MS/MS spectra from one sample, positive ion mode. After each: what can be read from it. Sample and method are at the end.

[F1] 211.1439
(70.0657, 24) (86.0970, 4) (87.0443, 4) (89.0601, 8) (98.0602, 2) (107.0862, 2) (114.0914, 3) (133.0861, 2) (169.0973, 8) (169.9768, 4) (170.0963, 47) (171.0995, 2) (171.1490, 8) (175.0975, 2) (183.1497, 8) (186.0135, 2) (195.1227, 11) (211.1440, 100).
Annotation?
Ion formula C11H19N2O2+; adduct and structure open. Observed at 13.6 min.

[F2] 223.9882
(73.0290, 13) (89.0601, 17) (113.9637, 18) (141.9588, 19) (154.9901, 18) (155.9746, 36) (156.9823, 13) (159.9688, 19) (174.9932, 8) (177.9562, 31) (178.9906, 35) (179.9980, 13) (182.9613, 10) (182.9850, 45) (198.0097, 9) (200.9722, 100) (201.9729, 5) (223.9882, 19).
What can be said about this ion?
Reads as inorganic or metal-containing ion. Estimated probability 0.80. Observed at 13.6 min.

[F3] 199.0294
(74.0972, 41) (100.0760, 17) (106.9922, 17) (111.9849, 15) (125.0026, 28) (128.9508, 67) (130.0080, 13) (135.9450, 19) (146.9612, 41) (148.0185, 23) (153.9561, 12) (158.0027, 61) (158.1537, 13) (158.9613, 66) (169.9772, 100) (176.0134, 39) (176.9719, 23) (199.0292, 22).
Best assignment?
Reads as iron adduct ion (FeC7H13NO2+). Estimated probability 0.97. Observed at 13.6 min.

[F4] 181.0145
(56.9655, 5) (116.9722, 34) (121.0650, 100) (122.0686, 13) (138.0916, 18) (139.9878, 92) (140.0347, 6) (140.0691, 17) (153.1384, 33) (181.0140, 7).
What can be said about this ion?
Unknown. Observed at 13.6 min.

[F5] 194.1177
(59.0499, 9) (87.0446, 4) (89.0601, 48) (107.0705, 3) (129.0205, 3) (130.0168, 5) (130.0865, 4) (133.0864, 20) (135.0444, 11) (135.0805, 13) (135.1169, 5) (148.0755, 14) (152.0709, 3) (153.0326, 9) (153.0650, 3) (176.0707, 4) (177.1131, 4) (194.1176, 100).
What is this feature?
C11H16NO2+; most likely C11H15NO2 as [M+H]+. No structure assigned. Estimated probability 0.90. Observed at 13.6 min.
Fragment ions: 59.0499 C3H7O+; 87.0446 C4H7O2+; 130.0865 C6H12NO2+ (C5H4 lost); 135.0444 C8H7O2+ (C3H9N lost); 135.0805 C9H11O+ (C2H5NO lost); 135.1169 C10H15+ (CHNO2 lost); 148.0755 C9H10NO+ (C2H6O lost); 152.0709 C8H10NO2+ (C3H6 lost); 194.1176 precursor

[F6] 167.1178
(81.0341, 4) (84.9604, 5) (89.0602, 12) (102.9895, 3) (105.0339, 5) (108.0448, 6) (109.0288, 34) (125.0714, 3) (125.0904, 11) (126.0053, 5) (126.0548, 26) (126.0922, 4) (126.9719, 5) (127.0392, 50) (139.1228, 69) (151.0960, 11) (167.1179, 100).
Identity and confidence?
Best ion formula, uncertain: C9H15N2O+. This spectrum alone may not be enough to confirm it. Observed at 13.6 min.

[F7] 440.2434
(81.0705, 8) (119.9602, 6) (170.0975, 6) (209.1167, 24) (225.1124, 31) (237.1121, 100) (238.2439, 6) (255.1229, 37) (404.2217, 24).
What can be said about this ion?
Best ion formula, uncertain: C26H34NO5+. Estimated probability 0.68. Observed at 13.6 min.
Fragment ions: 81.0705 C6H9+; 209.1167 C12H17O3+; 225.1124 C12H17O4+; 237.1121 C13H17O4+; 255.1229 C13H19O5+; 404.2217 C26H30NO3+ (2 H2O lost)

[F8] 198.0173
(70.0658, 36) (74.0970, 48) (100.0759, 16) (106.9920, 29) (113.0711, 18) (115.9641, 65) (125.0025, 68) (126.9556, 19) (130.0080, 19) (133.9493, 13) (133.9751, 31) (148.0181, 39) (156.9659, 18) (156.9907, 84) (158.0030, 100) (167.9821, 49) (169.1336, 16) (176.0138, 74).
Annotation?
Unassigned. Observed at 13.6 min.

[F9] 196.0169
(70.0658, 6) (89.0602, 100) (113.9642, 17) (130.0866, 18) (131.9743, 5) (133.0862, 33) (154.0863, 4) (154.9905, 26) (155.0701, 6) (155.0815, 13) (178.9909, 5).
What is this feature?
No confident match or formula. Observed at 13.6 min.

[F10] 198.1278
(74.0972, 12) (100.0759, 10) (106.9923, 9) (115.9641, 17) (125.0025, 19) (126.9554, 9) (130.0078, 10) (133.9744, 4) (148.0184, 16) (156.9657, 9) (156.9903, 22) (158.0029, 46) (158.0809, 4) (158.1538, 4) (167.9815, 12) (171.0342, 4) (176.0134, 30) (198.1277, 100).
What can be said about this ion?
Fragments with one fitting formula: 74.0972 C4H12N+. Observed at 13.7 min.

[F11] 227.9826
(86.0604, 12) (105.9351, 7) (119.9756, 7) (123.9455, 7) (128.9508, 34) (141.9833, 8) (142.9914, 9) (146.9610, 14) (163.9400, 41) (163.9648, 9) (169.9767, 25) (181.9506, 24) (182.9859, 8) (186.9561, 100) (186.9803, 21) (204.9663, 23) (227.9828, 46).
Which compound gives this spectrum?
Reads as inorganic or metal-containing ion. Estimated probability 0.80. Observed at 13.7 min.

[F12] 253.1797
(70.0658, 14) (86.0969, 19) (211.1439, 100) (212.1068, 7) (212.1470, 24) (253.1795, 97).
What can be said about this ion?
Fragments with one fitting formula: 86.0969 C5H12N+. Often a marker: 86.0969 (leucine or isoleucine immonium); isomers are possible. Observed at 13.7 min.

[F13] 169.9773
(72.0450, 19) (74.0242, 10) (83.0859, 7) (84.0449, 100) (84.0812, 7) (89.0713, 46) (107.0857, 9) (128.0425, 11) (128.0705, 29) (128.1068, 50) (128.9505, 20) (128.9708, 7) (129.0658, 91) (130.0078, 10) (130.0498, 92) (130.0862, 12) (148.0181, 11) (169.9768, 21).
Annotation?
Fragments with one fitting formula: 74.0242 C2H4NO2+. Observed at 13.7 min.

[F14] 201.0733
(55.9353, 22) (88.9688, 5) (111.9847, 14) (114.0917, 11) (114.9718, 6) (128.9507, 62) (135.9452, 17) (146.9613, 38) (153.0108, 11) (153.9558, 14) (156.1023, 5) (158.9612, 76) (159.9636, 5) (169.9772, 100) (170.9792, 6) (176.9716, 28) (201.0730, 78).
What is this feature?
Reads as inorganic or metal-containing ion. Estimated probability 0.80. Observed at 13.7 min.

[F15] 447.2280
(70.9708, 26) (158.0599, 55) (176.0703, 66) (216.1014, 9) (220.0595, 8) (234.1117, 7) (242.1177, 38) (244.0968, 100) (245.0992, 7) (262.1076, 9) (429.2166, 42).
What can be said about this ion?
Best ion formula, uncertain: C27H31N2O4+. Estimated probability 0.68. Observed at 13.7 min.
Fragment ions: 158.0599 C10H8NO+; 176.0703 C10H10NO2+; 216.1014 C13H14NO2+; 220.0595 C11H10NO4+; 234.1117 C13H16NO3+; 242.1177 C15H16NO2+; 244.0968 C14H14NO3+; 262.1076 C14H16NO4+; 429.2166 C27H29N2O3+ (H2O lost)

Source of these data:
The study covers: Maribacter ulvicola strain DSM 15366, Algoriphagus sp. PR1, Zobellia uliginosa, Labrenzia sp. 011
Extract: SPE with methanol steps (20, 50, 100%)
Medium: marine broth
Title: SPE extracts of four marine bacteria cultured in marine broth
